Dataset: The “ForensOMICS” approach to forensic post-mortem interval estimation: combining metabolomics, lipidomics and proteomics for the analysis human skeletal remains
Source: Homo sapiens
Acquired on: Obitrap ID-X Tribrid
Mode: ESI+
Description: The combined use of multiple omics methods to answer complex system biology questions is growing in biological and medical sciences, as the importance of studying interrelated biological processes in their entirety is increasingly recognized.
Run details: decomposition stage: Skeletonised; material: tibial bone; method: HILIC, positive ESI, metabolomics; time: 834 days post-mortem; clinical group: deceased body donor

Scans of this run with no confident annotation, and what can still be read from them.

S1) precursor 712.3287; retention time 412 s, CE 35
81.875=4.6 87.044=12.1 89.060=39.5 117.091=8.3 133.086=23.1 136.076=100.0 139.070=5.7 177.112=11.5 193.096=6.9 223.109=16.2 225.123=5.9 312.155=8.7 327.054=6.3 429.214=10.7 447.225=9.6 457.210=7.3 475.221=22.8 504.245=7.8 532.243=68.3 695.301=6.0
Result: Tentative composition C34H46N7O10+. (p = 0.51) The spectrum may be mixed.
Fragment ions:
  87.044 C4H7O2+
  117.091 C6H13O2+
  139.070 C3H11N2O4+
  193.096 C10H13N2O2+
  223.109 C14H13N3+•
  312.155 C15H18N7O+
  447.225 C27H31N2O4+
  457.210 C28H29N2O4+
  475.221 C28H31N2O5+
  695.301 C34H43N6O10+

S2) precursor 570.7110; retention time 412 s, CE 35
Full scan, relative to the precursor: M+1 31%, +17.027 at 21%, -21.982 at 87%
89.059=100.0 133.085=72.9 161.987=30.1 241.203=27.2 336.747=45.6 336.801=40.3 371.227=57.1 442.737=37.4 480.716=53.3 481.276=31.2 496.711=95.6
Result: Reads as inorganic or metal-containing ion. A better scan would help confirm this. (p = 0.78)

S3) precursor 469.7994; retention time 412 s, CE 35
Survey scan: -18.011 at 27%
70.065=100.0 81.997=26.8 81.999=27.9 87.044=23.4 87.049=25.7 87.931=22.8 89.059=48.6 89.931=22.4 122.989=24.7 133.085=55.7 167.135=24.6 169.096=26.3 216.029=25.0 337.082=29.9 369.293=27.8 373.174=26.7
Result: Unknown.

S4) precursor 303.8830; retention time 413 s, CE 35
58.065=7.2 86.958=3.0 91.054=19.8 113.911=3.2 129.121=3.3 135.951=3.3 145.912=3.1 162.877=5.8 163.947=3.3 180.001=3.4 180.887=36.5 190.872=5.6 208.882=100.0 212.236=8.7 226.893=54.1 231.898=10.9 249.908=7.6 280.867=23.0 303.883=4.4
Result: Reads as inorganic or metal-containing ion. (p = 0.80)

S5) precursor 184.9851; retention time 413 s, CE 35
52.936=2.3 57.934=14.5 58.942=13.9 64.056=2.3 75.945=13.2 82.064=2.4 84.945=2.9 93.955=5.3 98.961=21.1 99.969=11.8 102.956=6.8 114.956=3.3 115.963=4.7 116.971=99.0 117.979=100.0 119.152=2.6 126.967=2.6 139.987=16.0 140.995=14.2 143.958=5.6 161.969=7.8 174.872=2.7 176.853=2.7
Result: Reads as inorganic or metal-containing ion. (p = 0.80)

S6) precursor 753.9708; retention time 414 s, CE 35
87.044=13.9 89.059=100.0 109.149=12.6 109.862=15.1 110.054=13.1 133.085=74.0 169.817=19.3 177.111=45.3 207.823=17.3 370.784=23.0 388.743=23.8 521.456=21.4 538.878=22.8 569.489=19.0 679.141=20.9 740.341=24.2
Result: Not annotated. The spectrum may be mixed.

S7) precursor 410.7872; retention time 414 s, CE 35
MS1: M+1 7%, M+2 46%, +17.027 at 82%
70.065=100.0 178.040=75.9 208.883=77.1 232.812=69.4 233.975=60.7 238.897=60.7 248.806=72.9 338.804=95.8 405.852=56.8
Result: Reads as inorganic or metal-containing ion. (p = 0.65)

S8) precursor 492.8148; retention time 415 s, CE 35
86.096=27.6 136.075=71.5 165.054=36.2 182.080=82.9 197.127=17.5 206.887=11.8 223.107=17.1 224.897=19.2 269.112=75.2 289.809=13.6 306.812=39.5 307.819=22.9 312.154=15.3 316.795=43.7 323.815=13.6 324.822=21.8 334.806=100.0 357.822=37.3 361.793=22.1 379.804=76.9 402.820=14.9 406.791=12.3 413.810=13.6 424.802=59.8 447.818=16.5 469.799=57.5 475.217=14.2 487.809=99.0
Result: Reads as inorganic or metal-containing ion. (p = 0.80) The spectrum may be mixed.

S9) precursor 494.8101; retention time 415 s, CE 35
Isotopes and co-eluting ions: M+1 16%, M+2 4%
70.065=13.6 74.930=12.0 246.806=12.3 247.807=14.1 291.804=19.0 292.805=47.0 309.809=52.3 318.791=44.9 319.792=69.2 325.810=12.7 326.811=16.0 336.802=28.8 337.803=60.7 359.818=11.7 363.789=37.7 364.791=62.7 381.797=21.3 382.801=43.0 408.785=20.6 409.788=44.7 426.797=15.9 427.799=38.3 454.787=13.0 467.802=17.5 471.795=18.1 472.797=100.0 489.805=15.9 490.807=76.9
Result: Reads as inorganic or metal-containing ion. (p = 0.80)

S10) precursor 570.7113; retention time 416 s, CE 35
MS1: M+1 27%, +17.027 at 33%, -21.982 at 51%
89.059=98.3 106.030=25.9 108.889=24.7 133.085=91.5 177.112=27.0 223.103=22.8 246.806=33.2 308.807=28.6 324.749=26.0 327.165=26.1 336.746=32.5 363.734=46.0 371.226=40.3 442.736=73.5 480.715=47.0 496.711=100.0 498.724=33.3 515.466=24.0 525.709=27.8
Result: Reads as inorganic or metal-containing ion. A better scan would help confirm this. (p = 0.78)

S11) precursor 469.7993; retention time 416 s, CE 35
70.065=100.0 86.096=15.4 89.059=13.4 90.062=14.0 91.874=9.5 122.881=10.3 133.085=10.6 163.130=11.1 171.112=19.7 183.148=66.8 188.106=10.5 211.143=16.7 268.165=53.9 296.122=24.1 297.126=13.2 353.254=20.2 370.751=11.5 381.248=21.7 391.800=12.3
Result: Unassigned. The spectrum may be mixed.

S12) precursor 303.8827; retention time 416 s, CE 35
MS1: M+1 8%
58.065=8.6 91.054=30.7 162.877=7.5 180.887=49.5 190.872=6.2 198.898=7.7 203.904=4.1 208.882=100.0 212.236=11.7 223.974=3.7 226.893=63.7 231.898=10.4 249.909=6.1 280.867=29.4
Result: Reads as inorganic or metal-containing ion. (p = 0.80)

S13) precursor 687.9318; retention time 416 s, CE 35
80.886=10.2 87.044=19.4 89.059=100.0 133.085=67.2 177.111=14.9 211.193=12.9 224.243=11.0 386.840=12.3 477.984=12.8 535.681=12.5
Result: No annotation. The spectrum may be mixed.

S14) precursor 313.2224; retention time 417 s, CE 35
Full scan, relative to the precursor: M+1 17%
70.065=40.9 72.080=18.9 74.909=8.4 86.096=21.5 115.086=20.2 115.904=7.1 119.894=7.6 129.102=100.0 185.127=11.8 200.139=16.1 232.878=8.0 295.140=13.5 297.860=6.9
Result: Ranked ion formulas (unconfirmed): C15H29N4O3+ (score 0.71, explains 68%). The first would be C15H28N4O3 as [M+H]+. Under C15H29N4O3+: assigned ions: 200.139 C9H18N3O2+, 185.127 C9H17N2O2+, 129.102 C6H13N2O+, 115.086 C5H11N2O+, 86.096 C5H12N+, 72.080 C4H10N+, 70.065 C4H8N+.

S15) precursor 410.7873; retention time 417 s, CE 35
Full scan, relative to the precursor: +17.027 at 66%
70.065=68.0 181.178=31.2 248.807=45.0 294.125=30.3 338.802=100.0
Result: Reads as inorganic or metal-containing ion. A better scan would help confirm this. (p = 0.78)
